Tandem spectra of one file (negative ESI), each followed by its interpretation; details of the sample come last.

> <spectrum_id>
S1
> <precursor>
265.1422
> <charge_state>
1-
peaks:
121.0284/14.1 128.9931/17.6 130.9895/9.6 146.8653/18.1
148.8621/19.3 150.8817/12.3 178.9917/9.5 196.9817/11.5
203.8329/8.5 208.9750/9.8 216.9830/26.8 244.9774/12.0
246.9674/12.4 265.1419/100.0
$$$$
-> Ion formula probably C15H21O4-. Some main peaks are unassigned, so the spectrum may be mixed. RT 996 s. Collision energy 19.

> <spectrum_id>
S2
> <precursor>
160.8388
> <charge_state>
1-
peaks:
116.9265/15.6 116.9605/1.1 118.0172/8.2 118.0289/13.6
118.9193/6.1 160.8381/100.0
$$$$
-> Likely inorganic or metal-containing ion. A better scan would help confirm this. Estimated probability 0.78. RT 1064 s. Collision energy 10.4.

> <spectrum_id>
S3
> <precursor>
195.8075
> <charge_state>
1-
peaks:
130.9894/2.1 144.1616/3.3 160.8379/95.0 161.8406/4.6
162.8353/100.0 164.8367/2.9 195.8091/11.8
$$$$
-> Likely inorganic or metal-containing ion. Estimated probability 0.80. RT 985 s. Collision energy 13.2.

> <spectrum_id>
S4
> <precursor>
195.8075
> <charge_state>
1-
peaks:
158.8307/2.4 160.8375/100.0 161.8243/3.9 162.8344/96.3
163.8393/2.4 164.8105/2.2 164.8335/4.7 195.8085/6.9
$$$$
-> Likely inorganic or metal-containing ion. Estimated probability 0.80. RT 1156 s. Collision energy 13.2.

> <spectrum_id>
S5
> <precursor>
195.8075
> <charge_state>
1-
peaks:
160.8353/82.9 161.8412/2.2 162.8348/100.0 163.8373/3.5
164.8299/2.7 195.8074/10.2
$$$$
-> Likely inorganic or metal-containing ion. Estimated probability 0.80. RT 1233 s. Collision energy 13.2.

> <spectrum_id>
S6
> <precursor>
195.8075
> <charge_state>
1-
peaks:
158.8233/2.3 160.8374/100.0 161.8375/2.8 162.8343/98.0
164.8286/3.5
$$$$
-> Likely inorganic or metal-containing ion. Estimated probability 0.80. RT 1178 s. Collision energy 13.2.

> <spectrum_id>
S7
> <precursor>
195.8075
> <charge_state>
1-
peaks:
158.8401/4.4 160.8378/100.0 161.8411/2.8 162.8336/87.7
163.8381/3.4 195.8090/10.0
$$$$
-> Likely inorganic or metal-containing ion. Estimated probability 0.80. RT 1256 s. Collision energy 13.2.

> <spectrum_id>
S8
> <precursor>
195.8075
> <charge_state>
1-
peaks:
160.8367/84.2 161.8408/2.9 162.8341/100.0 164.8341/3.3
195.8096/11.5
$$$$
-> Likely inorganic or metal-containing ion. Estimated probability 0.80. RT 1189 s. Collision energy 13.2.

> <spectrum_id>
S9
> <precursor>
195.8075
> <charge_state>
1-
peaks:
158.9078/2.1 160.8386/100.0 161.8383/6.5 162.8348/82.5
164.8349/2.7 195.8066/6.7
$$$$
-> Likely inorganic or metal-containing ion. Estimated probability 0.80. RT 1041 s. Collision energy 13.2.

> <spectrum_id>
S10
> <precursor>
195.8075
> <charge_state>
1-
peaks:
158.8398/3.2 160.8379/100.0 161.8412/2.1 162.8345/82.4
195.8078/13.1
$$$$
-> Likely inorganic or metal-containing ion. Estimated probability 0.80. RT 1099 s. Collision energy 13.2.

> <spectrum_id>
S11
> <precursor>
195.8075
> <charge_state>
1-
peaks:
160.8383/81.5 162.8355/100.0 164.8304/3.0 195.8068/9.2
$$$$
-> Likely inorganic or metal-containing ion. Estimated probability 0.80. RT 1019 s. Collision energy 13.2.

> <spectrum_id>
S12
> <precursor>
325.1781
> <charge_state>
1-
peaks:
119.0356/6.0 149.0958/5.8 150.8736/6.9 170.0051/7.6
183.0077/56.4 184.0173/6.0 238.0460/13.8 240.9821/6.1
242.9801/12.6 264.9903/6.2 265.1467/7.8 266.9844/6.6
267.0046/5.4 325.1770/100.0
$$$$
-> Ranked ion formulas (unconfirmed): C21H25O3- 0.21. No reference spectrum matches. RT 974 s. Collision energy 24.

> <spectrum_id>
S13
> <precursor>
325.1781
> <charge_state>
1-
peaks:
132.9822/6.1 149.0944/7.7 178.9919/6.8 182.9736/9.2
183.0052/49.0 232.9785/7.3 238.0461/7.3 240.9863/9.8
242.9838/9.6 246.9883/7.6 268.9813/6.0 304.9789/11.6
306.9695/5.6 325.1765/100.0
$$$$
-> Ranked ion formulas (unconfirmed): C14H30O6P- 0.14. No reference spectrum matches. RT 963 s. Collision energy 24.

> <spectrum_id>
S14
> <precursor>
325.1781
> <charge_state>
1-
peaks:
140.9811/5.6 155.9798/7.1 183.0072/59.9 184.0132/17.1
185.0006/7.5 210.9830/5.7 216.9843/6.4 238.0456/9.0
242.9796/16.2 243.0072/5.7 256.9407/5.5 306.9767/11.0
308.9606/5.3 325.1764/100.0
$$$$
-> Ranked ion formulas (unconfirmed): C21H25O3- 0.18. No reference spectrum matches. RT 996 s. Collision energy 24.

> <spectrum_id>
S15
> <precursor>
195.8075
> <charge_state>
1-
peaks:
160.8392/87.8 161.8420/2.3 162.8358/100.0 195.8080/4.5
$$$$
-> Likely inorganic or metal-containing ion. Estimated probability 0.80. RT 1007 s. Collision energy 13.2.

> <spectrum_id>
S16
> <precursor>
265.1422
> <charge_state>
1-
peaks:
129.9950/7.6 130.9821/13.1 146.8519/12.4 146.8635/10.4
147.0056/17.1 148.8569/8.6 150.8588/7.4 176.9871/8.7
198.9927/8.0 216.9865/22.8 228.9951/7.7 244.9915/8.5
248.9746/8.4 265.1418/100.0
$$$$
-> Ion formula probably C15H21O4-. RT 974 s. Collision energy 19.

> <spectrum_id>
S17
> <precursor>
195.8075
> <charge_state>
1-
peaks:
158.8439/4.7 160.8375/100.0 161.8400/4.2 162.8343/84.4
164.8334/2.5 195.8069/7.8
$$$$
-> Likely inorganic or metal-containing ion. Estimated probability 0.80. RT 1064 s. Collision energy 13.2.

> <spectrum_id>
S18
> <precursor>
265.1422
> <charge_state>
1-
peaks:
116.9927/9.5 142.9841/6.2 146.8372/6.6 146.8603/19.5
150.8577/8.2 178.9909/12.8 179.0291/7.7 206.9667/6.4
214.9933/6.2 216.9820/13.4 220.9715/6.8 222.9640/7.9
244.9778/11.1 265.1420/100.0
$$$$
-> Ion formula probably C15H21O4-. RT 960 s. Collision energy 19.

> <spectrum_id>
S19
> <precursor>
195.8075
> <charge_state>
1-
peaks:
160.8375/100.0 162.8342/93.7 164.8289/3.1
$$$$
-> Likely inorganic or metal-containing ion. Estimated probability 0.80. RT 1076 s. Collision energy 13.2.

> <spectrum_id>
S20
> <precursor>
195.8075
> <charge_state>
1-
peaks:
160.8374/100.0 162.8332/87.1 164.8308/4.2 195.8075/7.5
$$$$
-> Likely inorganic or metal-containing ion. Estimated probability 0.80. RT 1122 s. Collision energy 13.2.

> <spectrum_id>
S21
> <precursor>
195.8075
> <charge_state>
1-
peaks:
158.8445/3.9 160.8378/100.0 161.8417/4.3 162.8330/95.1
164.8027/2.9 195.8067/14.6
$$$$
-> Likely inorganic or metal-containing ion. Estimated probability 0.80. RT 1133 s. Collision energy 13.2.

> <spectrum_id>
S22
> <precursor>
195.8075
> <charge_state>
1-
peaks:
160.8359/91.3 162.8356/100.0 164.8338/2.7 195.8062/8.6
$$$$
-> Likely inorganic or metal-containing ion. Estimated probability 0.80. RT 1311 s. Collision energy 13.2.

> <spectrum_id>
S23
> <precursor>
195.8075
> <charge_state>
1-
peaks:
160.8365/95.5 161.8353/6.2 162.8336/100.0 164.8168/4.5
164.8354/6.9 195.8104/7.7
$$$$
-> Likely inorganic or metal-containing ion. Estimated probability 0.80. RT 1245 s. Collision energy 13.2.

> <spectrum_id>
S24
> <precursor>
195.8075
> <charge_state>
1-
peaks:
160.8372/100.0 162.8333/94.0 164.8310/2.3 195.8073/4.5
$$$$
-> Likely inorganic or metal-containing ion. Estimated probability 0.80. RT 1144 s. Collision energy 13.2.

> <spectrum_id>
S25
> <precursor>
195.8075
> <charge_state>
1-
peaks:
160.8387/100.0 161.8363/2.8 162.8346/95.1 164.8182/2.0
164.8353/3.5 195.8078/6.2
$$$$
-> Likely inorganic or metal-containing ion. Estimated probability 0.80. RT 1222 s. Collision energy 13.2.

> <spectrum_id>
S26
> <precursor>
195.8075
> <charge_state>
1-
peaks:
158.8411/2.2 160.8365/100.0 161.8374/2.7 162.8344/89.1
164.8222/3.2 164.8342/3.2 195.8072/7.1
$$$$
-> Likely inorganic or metal-containing ion. Estimated probability 0.80. RT 1211 s. Collision energy 13.2.

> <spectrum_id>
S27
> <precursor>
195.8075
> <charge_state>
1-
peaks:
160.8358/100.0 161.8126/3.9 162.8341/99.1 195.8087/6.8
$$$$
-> Likely inorganic or metal-containing ion. Estimated probability 0.80. RT 1289 s. Collision energy 13.2.

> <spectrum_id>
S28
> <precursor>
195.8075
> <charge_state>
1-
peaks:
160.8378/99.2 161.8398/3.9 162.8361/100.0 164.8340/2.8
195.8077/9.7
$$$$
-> Likely inorganic or metal-containing ion. Estimated probability 0.80. RT 973 s. Collision energy 13.2.

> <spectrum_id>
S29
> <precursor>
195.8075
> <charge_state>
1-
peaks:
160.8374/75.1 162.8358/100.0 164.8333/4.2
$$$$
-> Likely inorganic or metal-containing ion. Estimated probability 0.80. RT 1267 s. Collision energy 13.2.

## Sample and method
Organism or sample type: Homo sapiens
Instrument: Agilent 6550 QTOF
Material: follicular fluid
Method: RPLC negative mode
Clinical group: unexplained infertility
This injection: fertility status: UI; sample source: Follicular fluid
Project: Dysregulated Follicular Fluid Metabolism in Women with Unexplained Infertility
